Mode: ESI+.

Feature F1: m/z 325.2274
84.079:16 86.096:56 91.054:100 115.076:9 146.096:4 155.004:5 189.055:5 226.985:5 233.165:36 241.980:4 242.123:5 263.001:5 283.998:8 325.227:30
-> The ion is C21H29N2O+. This scan alone may not settle the call. RT 546 s.
Assigned peaks: 86.096 C5H12N+; 91.054 C7H7+; 146.096 C10H12N+; 233.165 C14H21N2O+; 325.227 C21H29N2O+ (precursor)

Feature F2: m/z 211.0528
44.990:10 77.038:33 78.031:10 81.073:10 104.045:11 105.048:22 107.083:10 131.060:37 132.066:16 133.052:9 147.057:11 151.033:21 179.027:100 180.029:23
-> Likely formula C9H10N2O2S ([M+H]+, ion C9H11N2O2S+). This scan alone may not settle the call. RT 521 s.
Assigned peaks: 77.038 C6H5+; 131.060 C8H7N2+; 179.027 C8H7N2OS+

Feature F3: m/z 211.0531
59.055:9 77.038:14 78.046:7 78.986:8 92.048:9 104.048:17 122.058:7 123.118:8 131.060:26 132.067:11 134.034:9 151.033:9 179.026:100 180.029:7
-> Likely formula C9H10N2O2S ([M+H]+, ion C9H11N2O2S+). This scan alone may not settle the call. RT 530 s.
Assigned peaks: 77.038 C6H5+; 104.048 C7H6N+; 131.060 C8H7N2+; 151.033 C7H7N2S+; 179.026 C8H7N2OS+

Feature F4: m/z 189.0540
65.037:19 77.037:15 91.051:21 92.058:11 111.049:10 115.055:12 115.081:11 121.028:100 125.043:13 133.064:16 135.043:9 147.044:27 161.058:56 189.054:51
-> Likely formula C11H8O3 ([M+H]+, ion C11H9O3+). RT 537 s.

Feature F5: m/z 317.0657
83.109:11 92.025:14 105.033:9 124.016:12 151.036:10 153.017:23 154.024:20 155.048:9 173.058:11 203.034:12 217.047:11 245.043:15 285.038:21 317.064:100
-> The ion is C16H13O7+. RT 524 s.

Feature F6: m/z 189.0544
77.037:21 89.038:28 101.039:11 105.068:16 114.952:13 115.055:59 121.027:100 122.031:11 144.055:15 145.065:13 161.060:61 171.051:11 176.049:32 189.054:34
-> Tentatively Plumbagin, CC1=CC(=O)c2c(O)cccc2C1=O (C11H8O3, [M+H]+). This scan alone may not settle the call. RT 538 s.
Structure candidates for C11H8O3 [M+H]+, most likely first: Plumbagin, CC1=CC(=O)c2c(O)cccc2C1=O, p=55%; Isoplumbagin, CC1=CC(=O)c2cccc(O)c2C1=O, p=6%; something else, p=39%
Assigned peaks: 89.038 C7H5+; 101.039 C8H5+; 115.055 C9H7+; 121.027 C7H5O2+; 145.065 C10H9O+; 161.060 C10H9O2+; 189.054 C11H9O3+ (precursor)

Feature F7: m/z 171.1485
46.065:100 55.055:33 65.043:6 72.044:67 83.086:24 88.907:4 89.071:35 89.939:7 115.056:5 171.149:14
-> Likely 3-Cyclohexyl-1,1-dimethylurea, CN(C)C(=O)NC1CCCCC1 (C9H18N2O, [M+H]+). RT 531 s.
Structure candidates for C9H18N2O [M+H]+, most likely first: 3-Cyclohexyl-1,1-dimethylurea, CN(C)C(=O)NC1CCCCC1, p=82%; something else, p=18%
Assigned peaks: 46.065 C2H8N+; 55.055 C4H7+; 72.044 C3H6NO+; 83.086 C6H11+ (piece *C1CCCCC1); 89.071 C3H9N2O+; 171.149 C9H19N2O+ (precursor)

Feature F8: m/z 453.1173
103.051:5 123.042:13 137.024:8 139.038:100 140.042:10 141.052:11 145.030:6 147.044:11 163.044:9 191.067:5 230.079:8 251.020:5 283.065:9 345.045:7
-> Best ion formula, uncertain: C24H21O9+. This scan alone may not settle the call. RT 522 s.
Structure candidates for C24H20O9 [M+H]+, most likely first: Epigallocatechin 3-O-p-coumarate, O=C(C=Cc1ccc(O)cc1)OC1Cc2c(O)cc(O)cc2OC1c1cc(O)c(O)c(O)c1, p=7%; CC(=O)Oc1ccccc1C(=O)OC1Cc2c(O)cc(O)cc2OC1c1ccc(O)c(O)c1, p=5%; something else, p=88%
Assigned peaks: 137.024 C7H5O3+; 139.038 C7H7O3+; 147.044 C9H7O2+

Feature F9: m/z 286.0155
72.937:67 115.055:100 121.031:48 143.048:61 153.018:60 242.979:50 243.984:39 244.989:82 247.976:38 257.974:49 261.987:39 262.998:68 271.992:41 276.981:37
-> Formula: undetermined. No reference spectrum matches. RT 545 s.

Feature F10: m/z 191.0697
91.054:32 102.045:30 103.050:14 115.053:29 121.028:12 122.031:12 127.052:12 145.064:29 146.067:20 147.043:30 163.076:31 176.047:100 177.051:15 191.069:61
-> Best ion formula, uncertain: C11H11O3+. This ion alone may not settle the call. RT 540 s.
Assigned peaks: 91.054 C7H7+; 115.053 C9H7+; 121.028 C7H5O2+; 145.064 C10H9O+; 147.043 C9H7O2+; 163.076 C10H11O2+; 176.047 C10H8O3+•; 191.069 C11H11O3+ (precursor)

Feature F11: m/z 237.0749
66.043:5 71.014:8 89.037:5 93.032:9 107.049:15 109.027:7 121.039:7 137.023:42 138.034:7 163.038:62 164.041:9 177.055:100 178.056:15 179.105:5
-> Best ion formula, uncertain: C12H13O5+. This scan alone may not settle the call. RT 524 s.
Assigned peaks: 71.014 C3H3O2+; 107.049 C7H7O+; 137.023 C7H5O3+; 163.038 C9H7O3+; 177.055 C10H9O3+

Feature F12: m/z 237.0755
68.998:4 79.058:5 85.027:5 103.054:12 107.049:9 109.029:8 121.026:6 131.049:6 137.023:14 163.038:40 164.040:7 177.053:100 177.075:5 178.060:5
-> Best ion formula, uncertain: C12H13O5+. This scan alone may not settle the call. RT 523 s.

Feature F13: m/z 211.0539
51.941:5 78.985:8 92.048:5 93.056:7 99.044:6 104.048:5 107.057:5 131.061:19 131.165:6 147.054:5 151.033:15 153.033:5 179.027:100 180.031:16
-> Likely formula C9H10N2O2S ([M+H]+, ion C9H11N2O2S+). This scan alone may not settle the call. RT 522 s.
Assigned peaks: 78.985 CH3O2S+; 92.048 C6H6N+; 99.044 C5H7O2+; 131.061 C8H7N2+; 147.054 C8H7N2O+; 179.027 C8H7N2OS+

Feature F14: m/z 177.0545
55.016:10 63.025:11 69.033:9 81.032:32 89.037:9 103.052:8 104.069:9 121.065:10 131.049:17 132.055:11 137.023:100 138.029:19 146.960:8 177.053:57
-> Likely formula C10H8O3 ([M+H]+, ion C10H9O3+). RT 527 s.
Structure candidates for C10H8O3 [M+H]+, most likely first: 4-(furan-2-yl)benzene-1,2-diol, Oc1ccc(-c2ccco2)cc1O, p=5%; 2-methylidenechromene-7,8-diol, C=C1C=Cc2ccc(O)c(O)c2O1, p=4%; 2-methylidenechromene-6,7-diol, C=C1C=Cc2cc(O)c(O)cc2O1, p=4%; something else, p=87%
Assigned peaks: 69.033 C4H5O+; 121.065 C8H9O+; 131.049 C9H7O+; 137.023 C7H5O3+; 177.053 C10H9O3+ (precursor)

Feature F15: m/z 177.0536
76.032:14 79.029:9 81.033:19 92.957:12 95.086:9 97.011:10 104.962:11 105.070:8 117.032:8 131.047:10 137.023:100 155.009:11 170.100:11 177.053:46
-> The ion is C10H9O3+. This scan alone may not settle the call. RT 530 s.
Assigned peaks: 81.033 C5H5O+; 105.070 C8H9+; 137.023 C7H5O3+; 177.053 C10H9O3+ (precursor)

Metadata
MS platform: Bruker Daltonics maXis series
Method: concentrated injection, positive mode
Run type: pooled QC
Dataset: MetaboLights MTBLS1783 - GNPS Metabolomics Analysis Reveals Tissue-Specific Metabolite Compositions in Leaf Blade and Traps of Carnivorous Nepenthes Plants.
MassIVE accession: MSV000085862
